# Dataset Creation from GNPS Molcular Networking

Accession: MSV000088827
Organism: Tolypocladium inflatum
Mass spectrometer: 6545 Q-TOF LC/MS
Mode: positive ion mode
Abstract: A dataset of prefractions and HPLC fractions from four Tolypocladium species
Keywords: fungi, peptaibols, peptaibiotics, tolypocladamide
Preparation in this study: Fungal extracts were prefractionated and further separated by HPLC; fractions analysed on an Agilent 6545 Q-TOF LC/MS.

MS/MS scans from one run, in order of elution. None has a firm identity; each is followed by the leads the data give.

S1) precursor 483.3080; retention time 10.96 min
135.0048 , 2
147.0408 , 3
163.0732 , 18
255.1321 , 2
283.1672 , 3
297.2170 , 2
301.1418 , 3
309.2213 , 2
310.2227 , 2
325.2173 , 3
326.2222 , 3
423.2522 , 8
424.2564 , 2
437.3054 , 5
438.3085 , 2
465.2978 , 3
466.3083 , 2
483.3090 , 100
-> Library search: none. No confident formula. Neutral losses: H2O to 465.2978.

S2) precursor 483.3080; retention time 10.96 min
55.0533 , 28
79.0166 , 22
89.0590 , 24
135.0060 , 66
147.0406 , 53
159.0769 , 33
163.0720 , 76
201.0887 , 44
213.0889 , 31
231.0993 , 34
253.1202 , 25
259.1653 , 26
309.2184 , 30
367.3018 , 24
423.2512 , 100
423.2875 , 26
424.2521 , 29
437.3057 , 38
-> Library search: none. No confident formula. Neutral losses: C2H4O2 to 423.2875. Small ions: 159.0769 C6H11N2O3+.

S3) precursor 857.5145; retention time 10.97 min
67.0540 , 3 <C5H7+>
81.0690 , 2 <C6H9+>
117.0919 , 2 <C6H13O2+>
283.0184 , 41 <C6H13NaO9P+>
284.0228 , 1
338.2724 , 3
474.2063 , 2
483.1757 , 2
484.3098 , 1
502.2452 , 2
575.4981 , 11
597.4850 , 6
611.3610 , 1
749.4158 , 2
753.3480 , 2
781.3981 , 1
839.4854 , 1
857.5145 , 100 <C43H79NaO13P+ precursor>
-> Ion C43H79NaO13P+, likely [M+Na]+ of C43H79O13P; structure open.

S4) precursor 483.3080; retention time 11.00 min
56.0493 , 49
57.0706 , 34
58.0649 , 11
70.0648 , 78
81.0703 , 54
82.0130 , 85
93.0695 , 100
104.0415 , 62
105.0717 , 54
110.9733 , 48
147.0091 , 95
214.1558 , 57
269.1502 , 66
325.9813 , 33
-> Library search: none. No confident formula. Small ions: 93.0695 C7H9+, 81.0703 C6H9+, 70.0648 C4H8N+, 58.0649 C3H8N+, 56.0493 C3H6N+.

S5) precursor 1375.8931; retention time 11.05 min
693.3947 , 2
778.4427 , 3
906.5027 , 3
932.5814 , 2
1017.6314 , 12
1018.6323 , 4
1019.6358 , 2
1136.6979 , 12
1137.7051 , 8
1138.7026 , 3
1145.6906 , 4
1146.6893 , 4
1258.7736 , 49 <C61H104N13O15+ (loss of C6H15NO)>
1259.7733 , 33 <C60H103N14O15+ (loss of C7H16O)>
1260.7781 , 10
1357.8737 , 4
1358.8827 , 4
1375.8888 , 100 <C67H119N14O16+ precursor>
-> Tentatively CC=CCC(C)C(O)C(NC(=O)C1CCCN1C(=O)C(C)(C)NC(=O)CCCCCCCCC)C(=O)NC(C)(C)C(=O)NC(CCC(N)=O)C(=O)NC(CCC(N)=O)C(=O)NC(C)(C)C(=O)NC(C)(C)C(=O)NC(CCC(N)=O)C(=O)NC(CC(C)C)C(=O)NC(CO)CC(C)C or a related isomer (C67H118N14O16, [M+H]+).
Possible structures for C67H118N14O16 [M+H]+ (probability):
CC=CCC(C)C(O)C(NC(=O)C1CCCN1C(=O)C(C)(C)NC(=O)CCCCCCCCC)C(=O)NC(C)(C)C(=O)NC(CCC(N)=O)C(=O)NC(CCC(N)=O)C(=O)NC(C)(C)C(=O)NC(C)(C)C(=O)NC(CCC(N)=O)C(=O)NC(CC(C)C)C(=O)NC(CO)CC(C)C (18%)
something else (82%)

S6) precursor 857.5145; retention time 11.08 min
71.0860 , 2 <C5H11+>
77.0379 , 2 <C6H5+>
81.0696 , 1
120.9637 , 1
283.0192 , 52 <C6H13NaO9P+>
284.0223 , 4
305.0001 , 3
324.0108 , 2
382.4305 , 1
436.1284 , 1
555.2933 , 3 <C25H48O11P+>
576.5094 , 2
595.2762 , 1
597.4872 , 3
601.2632 , 2
601.5164 , 2
602.2637 , 2
857.5149 , 100 <C43H79NaO13P+ precursor>
-> Ion C43H79NaO13P+, likely [M+Na]+ of C43H79O13P; structure open.

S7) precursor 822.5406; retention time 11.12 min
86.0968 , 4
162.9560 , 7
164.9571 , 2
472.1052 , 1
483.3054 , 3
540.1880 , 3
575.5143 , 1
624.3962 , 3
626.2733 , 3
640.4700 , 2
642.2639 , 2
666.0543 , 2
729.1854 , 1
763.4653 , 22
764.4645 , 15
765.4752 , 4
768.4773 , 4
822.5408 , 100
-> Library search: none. No confident formula. Neutral losses: C3H9N to 763.4653. Small ions: 86.0968 C5H12N+.

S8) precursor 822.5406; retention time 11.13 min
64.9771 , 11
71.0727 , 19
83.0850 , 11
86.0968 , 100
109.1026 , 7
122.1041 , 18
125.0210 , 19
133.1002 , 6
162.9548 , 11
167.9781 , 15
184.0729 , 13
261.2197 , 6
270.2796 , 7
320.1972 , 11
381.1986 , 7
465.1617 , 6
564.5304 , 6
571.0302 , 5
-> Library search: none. No confident formula. Small ions: 86.0968 C5H12N+, 83.0850 C6H11+.

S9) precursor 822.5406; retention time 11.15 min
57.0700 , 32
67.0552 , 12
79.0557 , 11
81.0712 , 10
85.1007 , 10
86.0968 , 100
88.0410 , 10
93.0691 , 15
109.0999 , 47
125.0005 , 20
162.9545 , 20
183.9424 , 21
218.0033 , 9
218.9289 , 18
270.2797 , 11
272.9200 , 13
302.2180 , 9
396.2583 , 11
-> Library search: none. No confident formula. Small ions: 86.0968 C5H12N+, 85.1007 C6H13+, 57.0700 C4H9+.

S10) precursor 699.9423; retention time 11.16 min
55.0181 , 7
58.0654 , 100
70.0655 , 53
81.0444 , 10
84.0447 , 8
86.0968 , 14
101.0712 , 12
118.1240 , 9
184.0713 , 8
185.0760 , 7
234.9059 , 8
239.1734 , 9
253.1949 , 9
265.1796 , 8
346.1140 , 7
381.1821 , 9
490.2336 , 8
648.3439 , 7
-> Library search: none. No confident formula. Small ions: 101.0712 C4H9N2O+, 86.0968 C5H12N+, 84.0447 C4H6NO+, 81.0444 C4H5N2+, 70.0655 C4H8N+, 58.0654 C3H8N+, 55.0181 C3H3O+.

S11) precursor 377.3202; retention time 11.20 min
57.0702 , 39 <C4H9+>
69.0700 , 100 <C5H9+>
81.0701 , 12 <C6H9+>
83.0854 , 71 <C6H11+>
93.0704 , 15 <C7H9+>
95.0865 , 16
129.0711 , 11
145.0990 , 22
157.1011 , 17 <C12H13+>
159.1175 , 30 <C12H15+>
170.1039 , 12
171.1181 , 15
183.1162 , 13 <C14H15+ (loss of C14H26)>
195.1157 , 21
251.1810 , 41
252.1857 , 21
253.1957 , 16 <C19H25+ (loss of C9H16)>
377.3194 , 16 <C28H41+ precursor>
-> Ion formula probably C28H41+.

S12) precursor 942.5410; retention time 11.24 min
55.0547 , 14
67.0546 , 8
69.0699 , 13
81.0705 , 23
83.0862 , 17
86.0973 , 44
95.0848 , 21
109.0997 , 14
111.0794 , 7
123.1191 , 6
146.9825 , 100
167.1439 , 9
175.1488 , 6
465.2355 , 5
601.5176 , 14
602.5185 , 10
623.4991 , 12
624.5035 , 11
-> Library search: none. No confident formula. Small ions: 69.0699 C5H9+, 67.0546 C5H7+, 55.0547 C4H7+.

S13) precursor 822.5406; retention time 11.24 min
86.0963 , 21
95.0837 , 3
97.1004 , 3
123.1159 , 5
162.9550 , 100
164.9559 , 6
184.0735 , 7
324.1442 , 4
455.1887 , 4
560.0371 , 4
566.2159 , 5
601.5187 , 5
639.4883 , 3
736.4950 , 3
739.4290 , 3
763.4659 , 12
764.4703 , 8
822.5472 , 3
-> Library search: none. No confident formula. Neutral losses: C3H9N to 763.4659. Small ions: 86.0963 C5H12N+.

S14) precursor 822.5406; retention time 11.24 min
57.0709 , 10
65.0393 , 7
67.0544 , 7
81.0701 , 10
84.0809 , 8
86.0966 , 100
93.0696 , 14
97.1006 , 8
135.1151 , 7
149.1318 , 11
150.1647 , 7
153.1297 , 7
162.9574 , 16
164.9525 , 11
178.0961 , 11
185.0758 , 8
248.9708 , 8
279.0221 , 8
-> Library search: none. No confident formula. Small ions: 93.0696 C7H9+, 86.0966 C5H12N+, 84.0809 C5H10N+, 81.0701 C6H9+, 67.0544 C5H7+.

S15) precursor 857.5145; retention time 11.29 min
175.1471 , 2
219.2101 , 3 <C16H27+>
246.2265 , 1
283.0199 , 51 <C6H13NaO9P+>
284.0229 , 3
304.9983 , 3
337.2743 , 2 <C21H37O3+>
434.0493 , 1
561.2896 , 1
575.5066 , 3
597.4908 , 6
598.4829 , 2
599.4863 , 1
601.5270 , 1
602.2626 , 1
603.2789 , 1
615.5041 , 1
857.5168 , 100 <C43H79NaO13P+ precursor>
-> Ion C43H79NaO13P+, likely [M+Na]+ of C43H79O13P; structure open. Class: Glycerophospholipids.

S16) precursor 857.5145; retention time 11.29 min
55.0549 , 5 <C4H7+>
57.0707 , 22 <C4H9+>
58.0733 , 7
67.0546 , 30 <C5H7+>
69.0709 , 12
71.0865 , 16 <C5H11+>
77.0390 , 5 <C6H5+>
81.0695 , 39 <C6H9+>
83.0861 , 14 <C6H11+>
85.1014 , 13 <C6H13+>
86.1049 , 6
93.0702 , 10 <C7H9+>
95.0860 , 27 <C7H11+>
109.1010 , 6 <C8H13+>
120.9666 , 10
121.1008 , 8 <C9H13+>
203.0505 , 10
283.0193 , 100 <C6H13NaO9P+>
-> Ion formula probably C43H79NaO13P+.

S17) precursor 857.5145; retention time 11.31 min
57.0704 , 2
71.0874 , 3
84.0889 , 1
85.1003 , 3 <C6H13+>
283.0196 , 49 <C6H13NaO9P+>
284.0236 , 4
305.0023 , 2 <C8H11NaO9P+>
567.2233 , 2
575.5048 , 5 <C37H67O4+>
576.5162 , 2
595.2817 , 1
597.2844 , 1
597.4793 , 2
598.4911 , 4
723.4402 , 3 <C34H69NaO12P+ (loss of C9H10O)>
812.8439 , 2
839.4205 , 1
857.5193 , 100 <C43H79NaO13P+ precursor>
-> A weak lead: PI 34:2, C43H79O13P, [M+Na]+.

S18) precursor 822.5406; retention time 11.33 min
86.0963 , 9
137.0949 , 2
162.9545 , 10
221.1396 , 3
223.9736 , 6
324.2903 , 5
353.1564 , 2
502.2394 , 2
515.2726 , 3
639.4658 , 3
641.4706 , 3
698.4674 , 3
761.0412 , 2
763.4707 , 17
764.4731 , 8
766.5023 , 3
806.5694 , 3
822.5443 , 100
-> Ion formula probably C47H78NNaO7P+.

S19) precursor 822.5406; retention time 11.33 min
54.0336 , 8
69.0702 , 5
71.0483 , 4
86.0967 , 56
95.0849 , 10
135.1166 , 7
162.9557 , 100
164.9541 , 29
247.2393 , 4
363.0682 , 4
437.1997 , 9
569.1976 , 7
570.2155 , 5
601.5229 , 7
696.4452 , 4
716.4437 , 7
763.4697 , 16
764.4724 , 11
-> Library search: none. No confident formula. Small ions: 135.1166 C10H15+, 86.0967 C5H12N+, 54.0336 C3H4N+.

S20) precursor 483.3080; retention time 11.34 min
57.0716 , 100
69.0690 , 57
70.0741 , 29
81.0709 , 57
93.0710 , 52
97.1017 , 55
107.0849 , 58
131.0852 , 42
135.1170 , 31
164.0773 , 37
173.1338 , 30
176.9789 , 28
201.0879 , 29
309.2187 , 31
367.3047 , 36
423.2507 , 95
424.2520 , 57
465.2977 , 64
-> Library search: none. No confident formula. Neutral losses: H2O to 465.2977. Small ions: 135.1170 C10H15+, 131.0852 C10H11+, 107.0849 C8H11+, 97.1017 C7H13+.

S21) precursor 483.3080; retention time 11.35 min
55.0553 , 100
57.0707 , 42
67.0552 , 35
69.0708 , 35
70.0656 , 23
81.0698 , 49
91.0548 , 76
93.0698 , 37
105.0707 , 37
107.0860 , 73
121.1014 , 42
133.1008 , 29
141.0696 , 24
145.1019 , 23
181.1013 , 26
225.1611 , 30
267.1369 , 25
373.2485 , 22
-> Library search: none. No confident formula. Small ions: 141.0696 C11H9+, 133.1008 C10H13+, 121.1014 C9H13+, 107.0860 C8H11+, 93.0698 C7H9+, 81.0698 C6H9+, 70.0656 C4H8N+.

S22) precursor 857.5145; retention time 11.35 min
57.0699 , 25 <C4H9+>
69.0702 , 10 <C5H9+>
71.0863 , 21 <C5H11+>
81.0708 , 22 <C6H9+>
83.0859 , 15 <C6H11+>
93.0697 , 7 <C7H9+>
95.0859 , 38 <C7H11+>
97.1024 , 8
109.1001 , 12
151.1491 , 10 <C11H19+>
184.0734 , 13 <C9H12O4+•>
203.0516 , 12 <C6H12NaO6+>
204.0565 , 8
263.2390 , 9
265.0111 , 13
283.0189 , 100 <C6H13NaO9P+>
284.0207 , 8
337.2744 , 9 <C21H37O3+>
-> Ion formula probably C43H79NaO13P+.

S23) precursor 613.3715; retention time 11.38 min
57.0708 , 50 <C4H9+>
68.0491 , 28
69.0708 , 33 <C5H9+>
70.0758 , 32
79.0545 , 36 <C6H7+>
84.0906 , 34
89.0592 , 100
95.0853 , 71 <C7H11+>
121.1002 , 30 <C9H13+>
145.1011 , 33 <C11H13+>
147.1148 , 18
159.1164 , 28 <C12H15+>
161.1359 , 28
172.9380 , 35
185.0378 , 30
195.1176 , 42 <C15H15+>
241.1204 , 20 <C14H18NaO2+>
309.1794 , 26
-> Ion formula probably C34H54NaO8+.

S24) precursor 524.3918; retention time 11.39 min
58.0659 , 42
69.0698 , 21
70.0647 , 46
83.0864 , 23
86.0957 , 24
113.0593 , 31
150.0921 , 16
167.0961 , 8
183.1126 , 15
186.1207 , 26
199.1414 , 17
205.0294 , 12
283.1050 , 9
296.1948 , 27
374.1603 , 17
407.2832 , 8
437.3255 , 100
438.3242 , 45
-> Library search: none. No confident formula. Small ions: 113.0593 C6H9O2+, 70.0647 C4H8N+, 69.0698 C5H9+.

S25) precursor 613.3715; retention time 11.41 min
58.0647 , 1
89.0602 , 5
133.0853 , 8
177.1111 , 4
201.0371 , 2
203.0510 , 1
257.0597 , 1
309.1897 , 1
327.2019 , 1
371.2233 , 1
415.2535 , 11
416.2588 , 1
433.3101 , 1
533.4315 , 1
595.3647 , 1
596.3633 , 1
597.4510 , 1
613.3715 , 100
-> Ion formula probably C34H54NaO8+. This scan alone may not settle the call.
